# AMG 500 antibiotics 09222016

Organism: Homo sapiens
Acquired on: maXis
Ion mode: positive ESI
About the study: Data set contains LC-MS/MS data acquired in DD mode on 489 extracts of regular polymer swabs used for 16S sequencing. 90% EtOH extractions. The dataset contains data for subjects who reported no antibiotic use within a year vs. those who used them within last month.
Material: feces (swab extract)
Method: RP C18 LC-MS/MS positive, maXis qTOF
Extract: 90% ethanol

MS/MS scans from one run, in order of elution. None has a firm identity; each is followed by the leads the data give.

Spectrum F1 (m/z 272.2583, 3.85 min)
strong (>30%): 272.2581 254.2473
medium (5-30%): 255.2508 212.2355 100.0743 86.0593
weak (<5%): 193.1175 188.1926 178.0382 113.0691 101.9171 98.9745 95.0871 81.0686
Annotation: The ion is C16H34NO2+. This scan alone may not settle the call.
Annotated peaks: 272.2581 C16H34NO2+ (precursor) | 254.2473 C16H32NO+ (H2O lost) | 86.0593 C4H8NO+ (C12H26O lost)

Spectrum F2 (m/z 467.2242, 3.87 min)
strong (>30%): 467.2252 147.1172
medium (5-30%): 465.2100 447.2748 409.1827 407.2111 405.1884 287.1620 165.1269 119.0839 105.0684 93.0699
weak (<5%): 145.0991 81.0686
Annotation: Best ion formula, uncertain: C22H36NaO9+. This scan alone may not settle the call.

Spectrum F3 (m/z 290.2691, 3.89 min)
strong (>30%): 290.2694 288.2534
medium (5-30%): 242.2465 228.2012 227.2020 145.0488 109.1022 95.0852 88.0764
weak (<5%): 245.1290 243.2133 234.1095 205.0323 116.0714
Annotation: C16H36NO3+; most likely C16H35NO3 as [M+H]+. No structure assigned.

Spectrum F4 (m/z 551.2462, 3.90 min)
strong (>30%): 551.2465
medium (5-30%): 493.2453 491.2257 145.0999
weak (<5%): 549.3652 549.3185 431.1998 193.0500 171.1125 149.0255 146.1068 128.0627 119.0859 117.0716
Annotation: C26H40NaO11+; most likely C26H40O11 as [M+Na]+. No structure assigned.
Annotated peaks: 551.2465 C26H40NaO11+ (precursor) | 193.0500 C10H9O4+ | 145.0999 C11H13+ | 128.0627 C10H8+• | 119.0859 C9H11+

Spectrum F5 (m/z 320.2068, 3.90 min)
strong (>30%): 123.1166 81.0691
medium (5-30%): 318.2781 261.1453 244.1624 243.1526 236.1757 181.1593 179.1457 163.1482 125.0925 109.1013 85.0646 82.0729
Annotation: Best ion formula, uncertain: C15H30NO6+.
Annotated peaks: 181.1593 C12H21O+ (C3H9NO5 lost) | 163.1482 C12H19+ (C3H11NO6 lost) | 123.1166 C9H15+ (C6H15NO6 lost) | 109.1013 C8H13+ | 85.0646 C5H9O+ | 81.0691 C6H9+

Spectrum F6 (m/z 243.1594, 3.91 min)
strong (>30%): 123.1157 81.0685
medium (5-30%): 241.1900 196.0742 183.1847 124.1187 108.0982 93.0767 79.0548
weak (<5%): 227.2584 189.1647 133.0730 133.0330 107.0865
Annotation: Best ion formula, uncertain: C13H23O4+. This scan alone may not settle the call.
Annotated peaks: 123.1157 C9H15+ (C4H8O4 lost) | 79.0548 C6H7+ (C7H16O4 lost)

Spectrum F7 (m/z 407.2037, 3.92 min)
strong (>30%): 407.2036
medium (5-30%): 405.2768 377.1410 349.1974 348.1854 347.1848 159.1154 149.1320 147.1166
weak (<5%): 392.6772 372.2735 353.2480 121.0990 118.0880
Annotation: Best ion formula, uncertain: C20H32NaO7+.

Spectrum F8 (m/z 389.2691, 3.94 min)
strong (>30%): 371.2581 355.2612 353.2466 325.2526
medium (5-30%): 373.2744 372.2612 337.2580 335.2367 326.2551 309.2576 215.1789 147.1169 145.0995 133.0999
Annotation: C24H37O4+; most likely C24H36O4 as [M+H]+. No structure assigned.
Possible structures for C24H36O4 [M+H]+ (probability): 0.17 3,12-Diketocholanic acid, CC(CCC(=O)O)C1CCC2C3CCC4CC(=O)CCC4(C)C3CC(=O)C12C | 0.83 something else
Annotated peaks: 371.2581 C24H35O3+ (H2O lost) | 353.2466 C24H33O2+ (2 H2O lost) | 335.2367 C24H31O+ (3 H2O lost) | 325.2526 C23H33O+ (CH2O2 + H2O lost) | 309.2576 C23H33+ (CH4O4 lost) | 215.1789 C16H23+ (C8H14O4 lost) | 147.1169 C11H15+
